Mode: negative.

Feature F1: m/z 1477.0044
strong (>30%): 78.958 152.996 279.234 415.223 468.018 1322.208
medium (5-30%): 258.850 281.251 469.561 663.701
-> Best ion formula, uncertain: C83H145O17P2-. The selected precursor is its M+1 isotope peak. Observed at 17.4 min. Collision energy 25.

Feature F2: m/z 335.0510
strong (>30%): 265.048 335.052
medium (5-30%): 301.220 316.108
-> [M-H]- of C15H10F6O2; probably Bisphenol AF, Oc1ccc(C(c2ccc(O)cc2)(C(F)(F)F)C(F)(F)F)cc1 or a near isomer. Estimated probability 0.75. Observed at 17.2 min. Collision energy 25.
Fragment ions: 265.048: C14H8F3O2-; 335.052: C15H9F6O2- precursor
Ranked candidates for C15H10F6O2 [M-H]-: Bisphenol AF, Oc1ccc(C(c2ccc(O)cc2)(C(F)(F)F)C(F)(F)F)cc1, p=0.42; other, p=0.58

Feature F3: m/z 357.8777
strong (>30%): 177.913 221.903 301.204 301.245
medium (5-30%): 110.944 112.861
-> Reads as inorganic or metal-containing ion. A better scan would help confirm this. Estimated probability 0.78. Observed at 17.4 min. Collision energy 25.

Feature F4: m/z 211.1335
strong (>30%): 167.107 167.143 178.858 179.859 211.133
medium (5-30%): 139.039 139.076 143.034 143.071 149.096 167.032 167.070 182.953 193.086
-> Losses from the precursor: CO2 to 167.143. No confident formula. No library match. The spectrum may be mixed. Observed at 17.2 min. Collision energy 25.

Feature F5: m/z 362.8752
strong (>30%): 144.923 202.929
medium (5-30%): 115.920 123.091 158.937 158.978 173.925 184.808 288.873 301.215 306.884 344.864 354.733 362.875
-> Reads as inorganic or metal-containing ion. Estimated probability 0.65. Observed at 17.4 min. Collision energy 25.

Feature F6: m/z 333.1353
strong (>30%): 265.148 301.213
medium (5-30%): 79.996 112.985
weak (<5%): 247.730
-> [M-H+HCOONa]- of C12H26O4S; probably Dodecyl sulfate, CCCCCCCCCCCCOS(=O)(=O)O or a near isomer. Another ion of the same compound would help confirm this. Estimated probability 0.74. Observed at 17.4 min. Collision energy 25.
Fragment ions: 112.985: C2H2NaO4-; 265.148: C12H25O4S-

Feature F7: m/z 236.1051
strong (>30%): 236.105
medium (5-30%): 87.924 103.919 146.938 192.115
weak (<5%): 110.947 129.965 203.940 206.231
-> Reads as inorganic or metal-containing ion. Estimated probability 0.80. The spectrum may be mixed. Observed at 17.4 min. Collision energy 25.

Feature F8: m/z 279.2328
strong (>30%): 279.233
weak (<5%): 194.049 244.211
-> Best ion formula, uncertain: C18H31O2-. May be an in-source fragment. Observed at 17.3 min. Collision energy 25.

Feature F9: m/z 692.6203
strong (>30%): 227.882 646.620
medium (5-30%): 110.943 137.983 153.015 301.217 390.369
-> The ion is C43H82NO5-. A better scan would help confirm this. Observed at 17.3 min. Collision energy 25.

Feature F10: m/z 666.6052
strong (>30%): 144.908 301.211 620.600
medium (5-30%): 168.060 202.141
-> Best ion formula, uncertain: C41H80NO5-. Much of the strong signal is not assigned to this ion. Observed at 17.3 min. Collision energy 25.

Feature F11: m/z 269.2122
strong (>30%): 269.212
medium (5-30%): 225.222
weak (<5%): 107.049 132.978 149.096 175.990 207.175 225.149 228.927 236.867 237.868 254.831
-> Best ion formula, uncertain: C16H29O3-. Observed at 17.3 min. Collision energy 25.

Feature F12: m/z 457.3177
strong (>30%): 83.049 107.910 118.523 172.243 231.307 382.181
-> Best ion formula, uncertain: C25H45O7-. A better scan would help confirm this. Much of the strong signal is not assigned to this ion. Observed at 17.5 min. Collision energy 25.

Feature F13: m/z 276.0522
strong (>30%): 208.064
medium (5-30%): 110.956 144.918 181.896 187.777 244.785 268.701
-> Reads as inorganic or metal-containing ion. Estimated probability 0.65. Observed at 17.3 min. Collision energy 25.

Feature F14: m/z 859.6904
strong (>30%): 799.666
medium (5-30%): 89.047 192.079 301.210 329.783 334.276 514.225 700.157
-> Best ion formula, uncertain: C48H96N2O8P-. Observed at 17.2 min. Collision energy 25.

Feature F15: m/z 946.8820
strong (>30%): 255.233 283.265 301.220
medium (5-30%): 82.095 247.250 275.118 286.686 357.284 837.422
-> Best ion formula, uncertain: C60H116NO6-. Observed at 17.2 min. Collision energy 25.

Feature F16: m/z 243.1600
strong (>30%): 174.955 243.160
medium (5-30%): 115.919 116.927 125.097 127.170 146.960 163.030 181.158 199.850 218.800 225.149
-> Best ion formula, uncertain: C13H23O4-. The spectrum may be mixed. Observed at 17.4 min. Collision energy 25.

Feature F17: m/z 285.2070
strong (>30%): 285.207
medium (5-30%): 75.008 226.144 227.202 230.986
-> Likely formula C16H30O4 ([M-H]-, ion C16H29O4-). Observed at 17.2 min. Collision energy 25.

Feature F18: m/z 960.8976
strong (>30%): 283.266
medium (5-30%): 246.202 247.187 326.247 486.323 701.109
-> Best ion formula, uncertain: C61H118NO6-. Observed at 17.4 min. Collision energy 25.

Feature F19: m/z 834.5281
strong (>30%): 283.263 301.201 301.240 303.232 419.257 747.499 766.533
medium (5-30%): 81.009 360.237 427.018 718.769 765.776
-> Best ion formula, uncertain: C46H77NO10P-. A better scan would help confirm this. Observed at 17.4 min. Collision energy 25.

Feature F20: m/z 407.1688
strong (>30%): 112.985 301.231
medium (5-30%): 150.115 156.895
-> The ion is C19H26F3O6-. Another ion of the same compound would help confirm this. Much of the strong signal is not assigned to this ion. Observed at 17.3 min. Collision energy 25.

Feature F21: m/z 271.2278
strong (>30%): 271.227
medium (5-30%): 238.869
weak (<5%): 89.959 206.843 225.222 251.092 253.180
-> Best ion formula, uncertain: C16H31O3-. A better scan would help confirm this. Observed at 17.2 min. Collision energy 25.

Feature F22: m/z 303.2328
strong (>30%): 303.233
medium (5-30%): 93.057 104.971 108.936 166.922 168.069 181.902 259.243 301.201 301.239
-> Best ion formula, uncertain: C20H31O2-. A better scan would help confirm this. Observed at 17.3 min. Collision energy 25.

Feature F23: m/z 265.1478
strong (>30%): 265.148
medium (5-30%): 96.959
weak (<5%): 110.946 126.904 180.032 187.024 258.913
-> Best ion formula, uncertain: C12H25O4S-. A better scan would help confirm this. Observed at 17.4 min. Collision energy 25.

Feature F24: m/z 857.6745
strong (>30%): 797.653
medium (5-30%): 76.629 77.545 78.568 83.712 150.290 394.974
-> Lipid SM 42:2;O2 (C47H93N2O6P, [M+HCOO]-); chains and positions are not fixed. A better scan would help confirm this. Estimated probability 0.93. Observed at 17.4 min. Collision energy 25.
Fragment ions: 797.653: C46H90N2O6P-

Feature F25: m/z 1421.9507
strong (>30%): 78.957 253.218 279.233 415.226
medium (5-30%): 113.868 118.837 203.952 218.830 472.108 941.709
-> Likely formula C79H140O17P2 ([M-H]-, ion C79H139O17P2-). Estimated probability 0.72. Observed at 17.3 min. Collision energy 25.
Fragment ions: 253.218: C16H29O2-; 279.233: C18H31O2-; 415.226: C28H31O3-; 941.709: C57H97O10-

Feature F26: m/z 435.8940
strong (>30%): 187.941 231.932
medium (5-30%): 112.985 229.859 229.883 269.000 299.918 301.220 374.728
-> Reads as inorganic or metal-containing ion. Estimated probability 0.80. Observed at 17.5 min. Collision energy 25.

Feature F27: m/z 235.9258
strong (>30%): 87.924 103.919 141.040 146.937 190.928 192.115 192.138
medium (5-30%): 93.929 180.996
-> Reads as inorganic or metal-containing ion. Estimated probability 0.80. Observed at 17.4 min. Collision energy 25.

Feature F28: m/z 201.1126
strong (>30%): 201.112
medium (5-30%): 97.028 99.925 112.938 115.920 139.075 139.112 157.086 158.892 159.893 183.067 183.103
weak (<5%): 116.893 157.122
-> Best ion formula, uncertain: C10H17O4-. A better scan would help confirm this. Estimated probability 0.87. The spectrum may be mixed. Observed at 17.3 min. Collision energy 25.
Fragment ions: 97.028: C5H5O2-; 139.075: C8H11O2-; 139.112: C9H15O-; 157.086: C8H13O3-; 183.103: C10H15O3-; 201.112: C10H17O4- precursor

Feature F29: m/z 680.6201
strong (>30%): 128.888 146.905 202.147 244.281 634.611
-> The ion is C42H82NO5-. Much of the strong signal is not assigned to this ion. Observed at 17.3 min. Collision energy 25.

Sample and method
Species: Mus musculus
Instrument: Thermo Q Exactive Plus Orbitrap
Treatment: 24 h fasting, no NAC
Method: negative mode, reversed phase C18
Genotype: wild type
Material: liver
Run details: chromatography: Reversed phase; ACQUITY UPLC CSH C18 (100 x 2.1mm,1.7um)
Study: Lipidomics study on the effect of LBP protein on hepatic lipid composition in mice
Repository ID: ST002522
